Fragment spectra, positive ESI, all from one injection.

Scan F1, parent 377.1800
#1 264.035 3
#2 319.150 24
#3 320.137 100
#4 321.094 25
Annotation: Ranked ion formulas (unconfirmed): C25H21N4+, score 0.12. RT = 18.5 min

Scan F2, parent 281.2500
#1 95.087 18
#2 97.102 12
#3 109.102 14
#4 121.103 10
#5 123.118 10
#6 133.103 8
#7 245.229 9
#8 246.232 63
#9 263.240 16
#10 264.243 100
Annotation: Ion formula C18H33O2+; adduct and structure open. RT = 16.7 min

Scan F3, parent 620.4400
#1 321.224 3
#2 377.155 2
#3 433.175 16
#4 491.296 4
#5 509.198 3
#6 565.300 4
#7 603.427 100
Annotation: Ion formula C32H62NO10+; adduct and structure open. This scan alone may not settle the call. Much of the strong signal is not assigned to this ion. RT = 17.1 min

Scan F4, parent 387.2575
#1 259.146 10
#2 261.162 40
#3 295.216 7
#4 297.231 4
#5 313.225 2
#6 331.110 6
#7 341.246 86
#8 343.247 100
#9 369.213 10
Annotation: Ion formula C24H35O4+; adduct and structure open. This scan alone may not settle the call. Much of the strong signal is not assigned to this ion. RT = 16.5 min

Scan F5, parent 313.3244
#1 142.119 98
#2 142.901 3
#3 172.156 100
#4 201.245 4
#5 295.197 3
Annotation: Ion formula C19H41N2O+; adduct and structure open. This scan alone may not settle the call. RT = 18.4 min

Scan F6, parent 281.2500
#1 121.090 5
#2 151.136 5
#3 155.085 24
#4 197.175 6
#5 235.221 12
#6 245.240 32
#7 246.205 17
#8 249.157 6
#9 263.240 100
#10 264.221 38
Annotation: Best ion formula, uncertain: C18H33O2+. RT = 17.8 min

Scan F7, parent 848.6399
#1 97.066 3
#2 99.081 5 "C6H11O+"
#3 101.097 4
#4 115.077 19 "C6H11O2+"
#5 117.092 100 "C6H13O2+"
#6 157.123 5 "C9H17O2+"
#7 175.135 30 "C9H19O3+"
#8 233.176 6 "C12H25O4+"
Annotation: [M+NH4]+ of C42H86O15, probably CC(O)COC(C)COC(C)COC(C)COC(C)COC(C)COC(C)COC(C)COC(C)COC(C)COC(C)COC(C)COC(C)COC(C)CO. Likely class: Organooxygen compounds. Confidence 0.78. RT = 16.6 min.
Ranked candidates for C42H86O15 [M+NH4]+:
- CC(O)COC(C)COC(C)COC(C)COC(C)COC(C)COC(C)COC(C)COC(C)COC(C)COC(C)COC(C)COC(C)COC(C)CO (78%)
- other (22%)

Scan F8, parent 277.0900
#1 133.030 10 "C8H5O2+ (loss of C10H8O)"
#2 193.067 87 "C14H9O+ (loss of C4H4O2)"
#3 221.099 9 "C16H13O+ (loss of C2O2)"
#4 231.083 10 "C17H11O+ (loss of CH2O2)"
#5 233.062 23 "C16H9O2+ (loss of C2H4O)"
#6 233.099 5 "C17H13O+ (loss of CO2)"
#7 249.094 8 "C17H13O2+ (loss of CO)"
#8 259.078 22 "C18H11O2+ (loss of H2O)"
#9 259.208 5
#10 277.089 100 "C18H13O3+ precursor"
Annotation: Best ion formula, uncertain: C18H13O3+. Confidence 0.79. RT = 15.9 min

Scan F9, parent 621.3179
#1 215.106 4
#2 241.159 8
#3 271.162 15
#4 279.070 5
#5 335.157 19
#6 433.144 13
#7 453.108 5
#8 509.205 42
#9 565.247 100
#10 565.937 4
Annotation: Ion formula C33H51O7P2+; adduct and structure open. This scan alone may not settle the call. RT = 15.8 min

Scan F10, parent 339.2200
#1 149.098 6 "C10H13O+ (loss of C9H18O4)"
#2 181.124 8 "C11H17O2+ (loss of C8H14O3)"
#3 191.109 5 "C12H15O2+ (loss of C7H16O3)"
#4 219.104 6
#5 223.135 25 "C13H19O3+ (loss of C6H12O2)"
#6 251.131 80 "C14H19O4+ (loss of C5H12O)"
#7 279.199 26 "C17H27O3+ (loss of C2H4O2)"
#8 283.157 56 "C15H23O5+ (loss of C4H8)"
#9 307.194 14 "C18H27O4+ (loss of CH4O)"
#10 339.220 100 "C19H31O5+ precursor"
Annotation: Ion C19H31O5+, likely [M+H]+ of C19H30O5; structure open. Confidence 0.84. RT = 17.0 min

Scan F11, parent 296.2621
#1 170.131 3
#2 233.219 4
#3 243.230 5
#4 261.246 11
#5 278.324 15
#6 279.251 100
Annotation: Best ion formula, uncertain: C18H34NO2+. This scan alone may not settle the call. Much of the strong signal is not assigned to this ion. RT = 17.9 min

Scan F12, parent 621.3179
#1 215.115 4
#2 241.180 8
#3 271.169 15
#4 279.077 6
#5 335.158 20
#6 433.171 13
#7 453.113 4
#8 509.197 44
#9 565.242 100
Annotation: Ion formula C33H51O7P2+; adduct and structure open. This scan alone may not settle the call. RT = 15.8 min

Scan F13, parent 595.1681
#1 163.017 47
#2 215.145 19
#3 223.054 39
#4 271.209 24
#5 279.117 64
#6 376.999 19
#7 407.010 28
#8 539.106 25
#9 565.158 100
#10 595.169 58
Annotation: Losses from the precursor: CH2O to 565.158, C4H8 to 539.106. Ranked ion formulas (unconfirmed): C25H32NaO15+, score 0.11. RT = 19.5 min

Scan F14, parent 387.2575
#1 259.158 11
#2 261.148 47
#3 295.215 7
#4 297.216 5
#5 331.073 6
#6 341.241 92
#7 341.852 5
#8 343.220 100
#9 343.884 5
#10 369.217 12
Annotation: Ion formula C24H35O4+; adduct and structure open. This scan alone may not settle the call. Much of the strong signal is not assigned to this ion. RT = 16.5 min

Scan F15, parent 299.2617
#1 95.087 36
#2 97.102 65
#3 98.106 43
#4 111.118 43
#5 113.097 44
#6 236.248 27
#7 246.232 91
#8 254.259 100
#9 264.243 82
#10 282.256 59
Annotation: Low-mass fragments fit 111.118 C8H15+, 97.102 C7H13+. RT = 17.6 min

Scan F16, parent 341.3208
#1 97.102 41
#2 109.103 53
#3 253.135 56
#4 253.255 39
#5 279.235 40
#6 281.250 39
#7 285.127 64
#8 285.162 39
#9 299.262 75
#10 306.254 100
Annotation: Best ion formula, uncertain: C20H41N2O2+. The call may need more than this one scan. RT = 16.9 min

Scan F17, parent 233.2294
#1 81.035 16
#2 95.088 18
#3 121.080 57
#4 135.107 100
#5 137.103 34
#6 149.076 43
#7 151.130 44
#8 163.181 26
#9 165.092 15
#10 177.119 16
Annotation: Ion formula C17H29+; adduct and structure open. This scan alone may not settle the call. Much of the strong signal is not assigned to this ion. RT = 17.2 min

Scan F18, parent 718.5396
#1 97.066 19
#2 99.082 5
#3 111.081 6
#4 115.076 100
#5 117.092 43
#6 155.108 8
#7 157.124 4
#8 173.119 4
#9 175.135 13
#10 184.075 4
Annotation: Ranked ion formulas (unconfirmed): C39H77NO8P+, score 0.15. RT = 16.0 min

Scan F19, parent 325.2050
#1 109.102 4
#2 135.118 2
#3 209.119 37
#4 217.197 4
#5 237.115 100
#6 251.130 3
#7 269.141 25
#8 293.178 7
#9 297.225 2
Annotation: Losses from the precursor: C4H8 to 269.141. Ranked ion formulas (unconfirmed): C18H29O5+, score 0.32. RT = 17.1 min

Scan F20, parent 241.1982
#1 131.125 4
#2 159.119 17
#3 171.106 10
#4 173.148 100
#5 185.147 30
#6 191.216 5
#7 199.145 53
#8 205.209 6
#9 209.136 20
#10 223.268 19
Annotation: Ion formula C18H25+; adduct and structure open. This scan alone may not settle the call. Much of the strong signal is not assigned to this ion. RT = 18.0 min

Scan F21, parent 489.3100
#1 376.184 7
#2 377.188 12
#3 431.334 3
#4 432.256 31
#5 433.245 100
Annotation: Best ion formula, uncertain: C29H44O4P+. The selected precursor is its M+2 isotope peak. RT = 18.3 min

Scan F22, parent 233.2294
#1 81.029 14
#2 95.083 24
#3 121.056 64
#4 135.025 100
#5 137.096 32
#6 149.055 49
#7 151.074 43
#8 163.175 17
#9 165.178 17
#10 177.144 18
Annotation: Ion formula C17H29+; adduct and structure open. This scan alone may not settle the call. Much of the strong signal is not assigned to this ion. RT = 17.2 min

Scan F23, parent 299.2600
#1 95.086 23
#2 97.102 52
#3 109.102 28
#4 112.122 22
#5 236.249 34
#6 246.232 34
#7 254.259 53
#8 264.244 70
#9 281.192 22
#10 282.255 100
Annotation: Low-mass fragments fit 97.102 C7H13+. RT = 16.5 min

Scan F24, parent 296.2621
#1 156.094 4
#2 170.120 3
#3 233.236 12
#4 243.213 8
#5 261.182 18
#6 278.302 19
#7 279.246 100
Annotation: Ion formula C18H34NO2+; adduct and structure open. This scan alone may not settle the call. Much of the strong signal is not assigned to this ion. RT = 16.9 min

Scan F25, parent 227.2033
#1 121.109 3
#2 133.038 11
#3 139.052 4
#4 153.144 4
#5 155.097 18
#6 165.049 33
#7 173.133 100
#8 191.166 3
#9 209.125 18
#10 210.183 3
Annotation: Ion formula C14H27O2+; adduct and structure open. This scan alone may not settle the call. Much of the strong signal is not assigned to this ion. RT = 17.5 min

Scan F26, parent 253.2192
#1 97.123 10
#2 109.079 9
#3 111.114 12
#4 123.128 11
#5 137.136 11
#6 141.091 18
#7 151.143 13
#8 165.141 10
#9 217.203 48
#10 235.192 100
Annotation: Best ion formula, uncertain: C16H29O2+. This scan alone may not settle the call. Much of the strong signal is not assigned to this ion. RT = 17.4 min

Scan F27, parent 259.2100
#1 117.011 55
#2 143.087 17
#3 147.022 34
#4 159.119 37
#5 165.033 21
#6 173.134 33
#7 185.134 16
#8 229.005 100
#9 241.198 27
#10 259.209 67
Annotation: Best ion formula, uncertain: C18H27O+. RT = 18.0 min

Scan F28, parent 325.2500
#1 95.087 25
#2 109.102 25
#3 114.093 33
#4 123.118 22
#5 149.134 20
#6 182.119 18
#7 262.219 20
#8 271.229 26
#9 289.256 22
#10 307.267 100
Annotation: Not annotated. RT = 19.1 min

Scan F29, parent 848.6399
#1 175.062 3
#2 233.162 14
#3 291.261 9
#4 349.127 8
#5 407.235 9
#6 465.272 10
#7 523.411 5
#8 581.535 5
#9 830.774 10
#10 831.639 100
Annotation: Ion formula C42H90NO15+; adduct and structure open. This scan alone may not settle the call. Much of the strong signal is not assigned to this ion. RT = 16.6 min

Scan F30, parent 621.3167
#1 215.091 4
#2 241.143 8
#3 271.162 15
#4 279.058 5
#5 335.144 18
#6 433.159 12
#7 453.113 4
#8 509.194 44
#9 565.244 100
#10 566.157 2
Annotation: Ion formula C33H51O7P2+; adduct and structure open. This scan alone may not settle the call. RT = 19.2 min

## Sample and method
Organism or sample type: Mus musculus
Acquired on: LTQ Orbitrap Velos
Preparation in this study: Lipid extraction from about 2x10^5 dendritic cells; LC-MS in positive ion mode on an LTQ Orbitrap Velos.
Material: dendritic cells
Treatment: West Nile virus wild type (WNV-NY)
Time: 4 h
Method: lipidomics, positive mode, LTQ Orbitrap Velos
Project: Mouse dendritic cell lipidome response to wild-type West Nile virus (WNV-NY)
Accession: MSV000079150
